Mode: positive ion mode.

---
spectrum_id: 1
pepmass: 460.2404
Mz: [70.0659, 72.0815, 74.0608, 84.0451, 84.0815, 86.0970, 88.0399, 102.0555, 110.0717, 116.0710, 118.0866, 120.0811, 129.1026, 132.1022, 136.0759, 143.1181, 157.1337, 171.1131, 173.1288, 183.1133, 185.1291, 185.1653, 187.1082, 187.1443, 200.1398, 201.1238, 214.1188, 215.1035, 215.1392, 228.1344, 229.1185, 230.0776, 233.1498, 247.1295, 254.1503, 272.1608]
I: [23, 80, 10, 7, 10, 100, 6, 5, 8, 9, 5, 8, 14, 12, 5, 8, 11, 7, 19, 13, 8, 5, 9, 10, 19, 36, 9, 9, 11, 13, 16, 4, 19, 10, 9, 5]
label: ["C4H8N+", "C4H10N+", "C3H8NO+", "C4H6NO+", "C5H10N+", "C5H12N+", "C3H6NO2+", "C4H8NO2+", "C5H8N3+", "C5H10NO2+", "C5H12NO2+", "C8H10N+", "C6H13N2O+", "C6H14NO2+", "C8H10NO+", "C7H15N2O+", "C8H17N2O+", "C8H15N2O2+", "C8H17N2O2+", "C9H15N2O2+", "C9H17N2O2+", "C10H21N2O+", "C8H15N2O3+", "C9H19N2O2+", "C9H18N3O2+", "C9H17N2O3+", "C9H16N3O3+", "C9H15N2O4+", "C10H19N2O3+", "C10H18N3O3+", "C10H17N2O4+", "C8H12N3O5+", "C10H21N2O4+", "C10H19N2O5+", "C12H20N3O3+", "C12H22N3O4+"]
Result: Likely formula C19H33N5O8 ([M+H]+, ion C19H34N5O8+). This scan alone may not settle the call. Observed at 536 s.

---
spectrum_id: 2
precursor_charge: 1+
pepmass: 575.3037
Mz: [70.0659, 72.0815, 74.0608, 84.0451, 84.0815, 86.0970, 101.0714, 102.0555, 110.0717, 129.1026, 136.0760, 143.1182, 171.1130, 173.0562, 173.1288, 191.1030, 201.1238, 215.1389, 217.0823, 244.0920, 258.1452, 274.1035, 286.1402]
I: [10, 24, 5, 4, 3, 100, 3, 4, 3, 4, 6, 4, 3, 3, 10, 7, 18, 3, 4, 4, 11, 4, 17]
label: ["C4H8N+", "C4H10N+", "C3H8NO+", null, null, "C5H12N+", null, "C4H8NO2+", null, "C6H13N2O+", "C8H10NO+", "C7H15N2O+", null, null, "C8H17N2O2+", "C7H15N2O4+", "C9H17N2O3+", null, "C8H13N2O5+", null, "C11H20N3O4+", null, "C12H20N3O5+"]
Result: Tentative composition C24H43N6O10+. Observed at 537 s.

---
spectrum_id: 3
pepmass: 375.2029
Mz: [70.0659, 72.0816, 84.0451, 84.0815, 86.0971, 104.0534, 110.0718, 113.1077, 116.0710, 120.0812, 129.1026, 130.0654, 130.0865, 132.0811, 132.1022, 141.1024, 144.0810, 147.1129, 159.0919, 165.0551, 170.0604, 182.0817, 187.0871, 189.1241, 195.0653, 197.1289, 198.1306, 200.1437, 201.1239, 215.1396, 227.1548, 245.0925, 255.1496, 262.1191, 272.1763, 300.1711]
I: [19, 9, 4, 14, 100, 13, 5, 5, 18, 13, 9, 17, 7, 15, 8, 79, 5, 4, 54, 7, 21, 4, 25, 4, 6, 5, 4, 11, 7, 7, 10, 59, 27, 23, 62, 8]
label: ["C4H8N+", "C4H10N+", "C4H6NO+", "C5H10N+", "C5H12N+", null, "C5H8N3+", "C6H13N2+", "C5H10NO2+", "C8H10N+", "C6H13N2O+", "C9H8N+", "C6H12NO2+", "C9H10N+", "C6H14NO2+", "C7H13N2O+", "C10H10N+", "C6H15N2O2+", "C10H11N2+", "C9H9O3+", "C11H8NO+", "C9H12NO3+", "C11H11N2O+", "C8H17N2O3+", "C10H11O4+", "C10H17N2O2+", null, "C14H18N+", "C9H17N2O3+", "C10H19N2O3+", "C15H19N2+", "C13H13N2O3+", "C16H19N2O+", "C13H16N3O3+", "C16H22N3O+", "C17H22N3O2+"]
Result: Tentatively CCC(C)C(N)C(=O)NC(Cc1c[nH]c2ccccc12)C(=O)NCC(=O)O or a related isomer (C19H26N4O4, [M+H]+). Observed at 538 s.
Chance of each structure for C19H26N4O4 [M+H]+: CC(C)CC(N)C(=O)NC(Cc1c[nH]c2ccccc12)C(=O)NCC(=O)O: 0.30; CCC(C)C(N)C(=O)NC(Cc1c[nH]c2ccccc12)C(=O)NCC(=O)O: 0.08; other: 0.62

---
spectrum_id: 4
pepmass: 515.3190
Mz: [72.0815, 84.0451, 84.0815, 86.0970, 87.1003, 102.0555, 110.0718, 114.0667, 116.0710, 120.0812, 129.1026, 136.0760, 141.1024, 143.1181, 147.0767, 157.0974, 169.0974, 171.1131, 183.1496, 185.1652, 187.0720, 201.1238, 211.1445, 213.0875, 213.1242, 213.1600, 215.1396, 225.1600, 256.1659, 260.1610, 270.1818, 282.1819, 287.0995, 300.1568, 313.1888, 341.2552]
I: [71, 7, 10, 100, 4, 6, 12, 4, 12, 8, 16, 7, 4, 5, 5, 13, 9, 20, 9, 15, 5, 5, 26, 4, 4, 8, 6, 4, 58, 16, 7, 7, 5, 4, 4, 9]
label: ["C4H10N+", "C4H6NO+", "C5H10N+", "C5H12N+", null, "C4H8NO2+", "C5H8N3+", "C4H8N3O+", "C5H10NO2+", "C8H10N+", "C6H13N2O+", "C8H10NO+", "C7H13N2O+", "C7H15N2O+", "C5H11N2O3+", "C7H13N2O2+", "C8H13N2O2+", "C8H15N2O2+", "C10H19N2O+", "C10H21N2O+", "C7H11N2O4+", "C9H17N2O3+", "C11H19N2O2+", "C9H13N2O4+", null, "C11H21N2O2+", "C10H19N2O3+", "C12H21N2O2+", "C12H22N3O3+", "C11H22N3O4+", "C13H24N3O3+", "C14H24N3O3+", "C10H15N4O6+", "C13H22N3O5+", "C14H25N4O4+", "C17H33N4O3+"]
Result: Likely formula C23H42N6O7 ([M+H]+, ion C23H43N6O7+). This scan alone may not settle the call. Observed at 538 s.

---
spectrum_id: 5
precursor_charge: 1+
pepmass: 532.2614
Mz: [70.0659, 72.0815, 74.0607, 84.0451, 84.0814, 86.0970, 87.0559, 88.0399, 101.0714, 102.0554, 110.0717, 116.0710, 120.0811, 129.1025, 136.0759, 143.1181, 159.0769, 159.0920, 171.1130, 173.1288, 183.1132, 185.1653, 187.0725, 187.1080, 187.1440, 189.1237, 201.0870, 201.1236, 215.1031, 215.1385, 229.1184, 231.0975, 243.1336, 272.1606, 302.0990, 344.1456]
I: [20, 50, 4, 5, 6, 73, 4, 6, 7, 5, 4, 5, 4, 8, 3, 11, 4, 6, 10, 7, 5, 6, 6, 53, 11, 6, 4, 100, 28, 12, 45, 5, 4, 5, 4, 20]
label: ["C4H8N+", "C4H10N+", null, "C4H6NO+", "C5H10N+", "C5H12N+", null, "C3H6NO2+", "C4H9N2O+", "C4H8NO2+", "C5H8N3+", "C5H10NO2+", null, "C6H13N2O+", null, "C7H15N2O+", null, "C10H11N2+", "C8H15N2O2+", "C8H17N2O2+", "C9H15N2O2+", "C10H21N2O+", "C7H11N2O4+", "C8H15N2O3+", null, "C8H17N2O3+", null, "C9H17N2O3+", "C9H15N2O4+", null, "C10H17N2O4+", null, null, "C12H22N3O4+", "C11H16N3O7+", "C14H22N3O7+"]
Result: Likely formula C22H37N5O10 ([M+H]+, ion C22H38N5O10+). This scan alone may not settle the call. Observed at 538 s.

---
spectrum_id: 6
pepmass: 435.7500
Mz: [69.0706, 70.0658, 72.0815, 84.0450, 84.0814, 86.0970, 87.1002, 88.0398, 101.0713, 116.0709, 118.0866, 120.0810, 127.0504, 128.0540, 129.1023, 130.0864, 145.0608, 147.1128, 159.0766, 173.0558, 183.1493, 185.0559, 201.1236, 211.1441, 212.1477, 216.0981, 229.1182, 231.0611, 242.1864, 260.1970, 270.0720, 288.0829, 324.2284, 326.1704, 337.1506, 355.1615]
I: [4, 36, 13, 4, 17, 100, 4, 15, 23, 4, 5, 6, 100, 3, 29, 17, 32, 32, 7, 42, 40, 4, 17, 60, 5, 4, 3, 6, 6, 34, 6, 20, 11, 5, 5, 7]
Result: Small ions: 173.0558 C6H9N2O4+, 159.0766 C6H11N2O3+, 147.1128 C6H15N2O2+, 145.0608 C5H9N2O3+, 127.0504 C5H7N2O2+, 120.0810 C8H10N+, 118.0866 C5H12NO2+, 101.0713 C4H9N2O+, 88.0398 C3H6NO2+, 86.0970 C5H12N+, 84.0814 C5H10N+, 72.0815 C4H10N+, 70.0658 C4H8N+. No confident formula. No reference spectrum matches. Observed at 539 s.

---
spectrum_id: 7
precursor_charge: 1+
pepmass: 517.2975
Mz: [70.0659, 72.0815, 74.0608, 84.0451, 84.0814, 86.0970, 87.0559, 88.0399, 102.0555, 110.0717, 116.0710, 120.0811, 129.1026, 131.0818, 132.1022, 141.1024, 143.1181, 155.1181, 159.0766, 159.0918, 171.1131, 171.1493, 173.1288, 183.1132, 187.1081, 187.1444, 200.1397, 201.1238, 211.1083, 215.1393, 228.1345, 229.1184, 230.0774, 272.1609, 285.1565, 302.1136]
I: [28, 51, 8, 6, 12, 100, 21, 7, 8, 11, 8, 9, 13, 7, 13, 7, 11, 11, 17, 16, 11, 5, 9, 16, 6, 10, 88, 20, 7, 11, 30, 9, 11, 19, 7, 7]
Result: Small ions: 159.0918 C10H11N2+, 159.0766 C6H11N2O3+, 131.0818 C5H11N2O2+, 120.0811 C8H10N+, 116.0710 C5H10NO2+, 110.0717 C5H8N3+, 102.0555 C4H8NO2+, 88.0399 C3H6NO2+, 87.0559 C3H7N2O+, 86.0970 C5H12N+, 84.0814 C5H10N+, 84.0451 C4H6NO+, 74.0608 C3H8NO+, 72.0815 C4H10N+, 70.0659 C4H8N+. No confident formula. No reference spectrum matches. Observed at 539 s.

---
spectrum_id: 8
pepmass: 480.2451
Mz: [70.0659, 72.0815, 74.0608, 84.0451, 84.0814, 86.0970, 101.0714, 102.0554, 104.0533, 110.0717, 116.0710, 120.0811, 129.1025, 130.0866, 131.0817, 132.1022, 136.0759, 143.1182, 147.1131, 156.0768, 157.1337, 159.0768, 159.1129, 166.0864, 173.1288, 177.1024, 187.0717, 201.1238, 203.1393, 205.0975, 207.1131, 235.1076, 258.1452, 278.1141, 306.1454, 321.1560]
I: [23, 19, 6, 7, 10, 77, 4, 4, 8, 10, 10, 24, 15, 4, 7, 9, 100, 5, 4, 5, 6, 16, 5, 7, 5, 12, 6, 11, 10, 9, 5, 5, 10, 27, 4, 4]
label: ["C4H8N+", "C4H10N+", "C3H8NO+", "C4H6NO+", "C5H10N+", "C5H12N+", "C4H9N2O+", "C4H8NO2+", null, "C5H8N3+", "C5H10NO2+", "C8H10N+", "C6H13N2O+", "C6H12NO2+", "C5H11N2O2+", "C6H14NO2+", "C8H10NO+", "C7H15N2O+", "C6H15N2O2+", "C6H10N3O2+", "C8H17N2O+", "C6H11N2O3+", "C7H15N2O2+", "C9H12NO2+", "C8H17N2O2+", "C10H13N2O+", "C7H11N2O4+", "C9H17N2O3+", "C9H19N2O3+", "C11H13N2O2+", "C11H15N2O2+", null, "C11H20N3O4+", "C13H16N3O4+", "C15H20N3O4+", "C15H21N4O4+"]
Result: Tentative composition C22H34N5O7+. This scan alone may not settle the call. Observed at 540 s.

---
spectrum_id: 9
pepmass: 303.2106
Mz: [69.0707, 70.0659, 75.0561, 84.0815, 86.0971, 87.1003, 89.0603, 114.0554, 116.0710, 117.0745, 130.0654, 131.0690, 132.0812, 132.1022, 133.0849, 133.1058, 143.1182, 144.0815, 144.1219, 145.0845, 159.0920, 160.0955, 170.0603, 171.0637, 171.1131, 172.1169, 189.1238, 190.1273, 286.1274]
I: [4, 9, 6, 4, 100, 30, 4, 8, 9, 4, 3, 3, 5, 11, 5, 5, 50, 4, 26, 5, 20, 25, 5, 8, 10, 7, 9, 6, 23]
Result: Small ions: 116.0710 C5H10NO2+, 114.0554 C5H8NO2+, 86.0971 C5H12N+, 75.0561 C2H7N2O+, 70.0659 C4H8N+. No confident formula. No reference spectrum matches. Observed at 540 s.

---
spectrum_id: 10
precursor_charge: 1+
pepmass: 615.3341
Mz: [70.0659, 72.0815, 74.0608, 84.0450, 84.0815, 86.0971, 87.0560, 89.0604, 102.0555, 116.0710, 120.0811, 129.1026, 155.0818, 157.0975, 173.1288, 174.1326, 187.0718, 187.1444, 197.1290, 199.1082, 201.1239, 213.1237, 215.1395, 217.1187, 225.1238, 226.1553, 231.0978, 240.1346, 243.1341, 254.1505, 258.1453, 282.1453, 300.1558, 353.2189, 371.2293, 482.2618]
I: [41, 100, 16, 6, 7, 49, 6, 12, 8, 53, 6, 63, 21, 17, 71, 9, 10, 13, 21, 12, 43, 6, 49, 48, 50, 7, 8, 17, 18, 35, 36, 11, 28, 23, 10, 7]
label: ["C4H8N+", "C4H10N+", "C3H8NO+", "C4H6NO+", "C5H10N+", "C5H12N+", "C3H7N2O+", "C4H9O2+", "C4H8NO2+", "C5H10NO2+", "C8H10N+", "C6H13N2O+", "C7H11N2O2+", "C7H13N2O2+", "C8H17N2O2+", null, "C7H11N2O4+", "C9H19N2O2+", "C10H17N2O2+", "C9H15N2O3+", "C9H17N2O3+", "C10H17N2O3+", "C10H19N2O3+", "C9H17N2O4+", "C11H17N2O3+", "C11H20N3O2+", "C9H15N2O5+", "C11H18N3O3+", "C11H19N2O4+", "C12H20N3O3+", "C11H20N3O4+", "C13H20N3O4+", "C13H22N3O5+", null, null, "C22H36N5O7+"]
Result: Likely formula C27H46N6O10 ([M+H]+, ion C27H47N6O10+). Observed at 541 s.

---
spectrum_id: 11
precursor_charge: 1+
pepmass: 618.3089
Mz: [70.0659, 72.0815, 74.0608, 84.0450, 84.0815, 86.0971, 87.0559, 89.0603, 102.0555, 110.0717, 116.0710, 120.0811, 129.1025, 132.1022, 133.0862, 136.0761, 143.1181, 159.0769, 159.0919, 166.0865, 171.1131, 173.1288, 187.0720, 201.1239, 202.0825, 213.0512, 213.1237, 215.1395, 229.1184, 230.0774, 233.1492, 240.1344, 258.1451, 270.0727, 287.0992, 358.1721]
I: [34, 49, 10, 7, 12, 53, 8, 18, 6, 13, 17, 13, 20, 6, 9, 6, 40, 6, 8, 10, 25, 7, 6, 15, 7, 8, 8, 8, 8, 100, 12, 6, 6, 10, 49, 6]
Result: Small ions: 159.0919 C10H11N2+, 159.0769 C6H11N2O3+, 120.0811 C8H10N+, 116.0710 C5H10NO2+, 110.0717 C5H8N3+, 102.0555 C4H8NO2+, 89.0603 C4H9O2+, 87.0559 C3H7N2O+, 86.0971 C5H12N+, 84.0815 C5H10N+, 84.0450 C4H6NO+, 74.0608 C3H8NO+, 72.0815 C4H10N+, 70.0659 C4H8N+. No confident formula. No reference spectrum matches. Observed at 541 s.

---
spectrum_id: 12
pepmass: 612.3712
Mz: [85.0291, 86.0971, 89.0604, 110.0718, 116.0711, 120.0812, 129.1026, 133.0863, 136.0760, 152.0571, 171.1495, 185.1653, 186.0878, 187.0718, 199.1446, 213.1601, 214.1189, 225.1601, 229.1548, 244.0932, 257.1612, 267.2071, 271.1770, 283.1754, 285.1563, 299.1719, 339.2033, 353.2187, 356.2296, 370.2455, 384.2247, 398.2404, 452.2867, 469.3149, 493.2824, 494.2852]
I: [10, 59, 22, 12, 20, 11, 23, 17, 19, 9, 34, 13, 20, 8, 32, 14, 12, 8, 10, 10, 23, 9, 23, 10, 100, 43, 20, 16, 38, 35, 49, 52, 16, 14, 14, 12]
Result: Small ions: 120.0812 C8H10N+, 116.0711 C5H10NO2+, 110.0718 C5H8N3+, 89.0604 C4H9O2+, 86.0971 C5H12N+, 85.0291 C4H5O2+. No confident formula. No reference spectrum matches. Observed at 541 s.

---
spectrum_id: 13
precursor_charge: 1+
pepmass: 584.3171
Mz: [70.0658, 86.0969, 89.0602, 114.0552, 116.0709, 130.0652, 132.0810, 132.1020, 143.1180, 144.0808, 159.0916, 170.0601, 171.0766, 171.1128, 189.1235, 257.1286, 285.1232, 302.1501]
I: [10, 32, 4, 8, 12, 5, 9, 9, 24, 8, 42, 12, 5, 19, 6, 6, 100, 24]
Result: Small ions: 171.0766 C7H11N2O3+, 159.0916 C10H11N2+, 144.0808 C10H10N+, 132.0810 C9H10N+, 116.0709 C5H10NO2+, 114.0552 C5H8NO2+, 86.0969 C5H12N+, 70.0658 C4H8N+. No confident formula. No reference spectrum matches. Observed at 542 s.

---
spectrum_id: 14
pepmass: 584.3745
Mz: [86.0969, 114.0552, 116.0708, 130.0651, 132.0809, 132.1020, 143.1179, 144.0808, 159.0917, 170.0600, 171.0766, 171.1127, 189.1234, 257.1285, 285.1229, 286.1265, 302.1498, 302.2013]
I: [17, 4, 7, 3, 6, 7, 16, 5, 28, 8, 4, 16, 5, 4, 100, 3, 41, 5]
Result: Small ions: 159.0917 C10H11N2+, 144.0808 C10H10N+, 132.0809 C9H10N+, 116.0708 C5H10NO2+, 86.0969 C5H12N+. No confident formula. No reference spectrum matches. Observed at 542 s.

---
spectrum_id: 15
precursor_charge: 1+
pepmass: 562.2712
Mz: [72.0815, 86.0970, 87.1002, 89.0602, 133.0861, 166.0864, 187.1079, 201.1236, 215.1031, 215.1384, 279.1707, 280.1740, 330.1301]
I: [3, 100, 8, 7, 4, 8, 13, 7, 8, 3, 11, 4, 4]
label: [null, "C5H12N+", null, "C4H9O2+", null, "C9H12NO2+", "C8H15N2O3+", "C9H17N2O3+", "C9H15N2O4+", null, "C15H23N2O3+", null, null]
Result: Likely formula C23H39N5O11 ([M+H]+, ion C23H40N5O11+). This scan alone may not settle the call. Observed at 542 s.

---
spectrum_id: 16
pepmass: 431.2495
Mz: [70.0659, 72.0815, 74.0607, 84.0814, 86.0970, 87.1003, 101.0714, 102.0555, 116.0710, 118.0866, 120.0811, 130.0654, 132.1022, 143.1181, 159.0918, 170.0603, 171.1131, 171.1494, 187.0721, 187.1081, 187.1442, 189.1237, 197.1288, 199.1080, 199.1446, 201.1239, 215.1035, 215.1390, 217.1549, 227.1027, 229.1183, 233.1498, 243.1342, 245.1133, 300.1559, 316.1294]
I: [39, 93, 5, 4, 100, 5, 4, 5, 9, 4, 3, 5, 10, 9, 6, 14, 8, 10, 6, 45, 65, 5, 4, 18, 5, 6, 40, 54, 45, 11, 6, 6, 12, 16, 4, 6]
label: ["C4H8N+", "C4H10N+", "C3H8NO+", "C5H10N+", "C5H12N+", null, "C4H9N2O+", "C4H8NO2+", "C5H10NO2+", "C5H12NO2+", null, "C9H8N+", "C6H14NO2+", "C7H15N2O+", "C10H11N2+", "C11H8NO+", "C8H15N2O2+", "C9H19N2O+", "C7H11N2O4+", "C8H15N2O3+", "C9H19N2O2+", "C8H17N2O3+", null, "C9H15N2O3+", "C10H19N2O2+", "C9H17N2O3+", "C9H15N2O4+", "C10H19N2O3+", "C10H21N2O3+", "C10H15N2O4+", "C10H17N2O4+", "C10H21N2O4+", "C11H19N2O4+", "C10H17N2O5+", "C13H22N3O5+", null]
Result: Likely formula C19H34N4O7 ([M+H]+, ion C19H35N4O7+). This scan alone may not settle the call. Observed at 542 s.

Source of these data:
Organism: Mus musculus
Instrument: Q-Exactive
Study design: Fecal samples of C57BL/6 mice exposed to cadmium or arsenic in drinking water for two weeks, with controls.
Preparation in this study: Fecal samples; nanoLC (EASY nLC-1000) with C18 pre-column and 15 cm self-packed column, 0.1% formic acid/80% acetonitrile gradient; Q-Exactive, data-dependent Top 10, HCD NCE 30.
Material: feces
Method: nanoLC Q-Exactive positive DDA
Time: 2 weeks exposure
Strain: C57BL/6
Medium: drinking water
Title: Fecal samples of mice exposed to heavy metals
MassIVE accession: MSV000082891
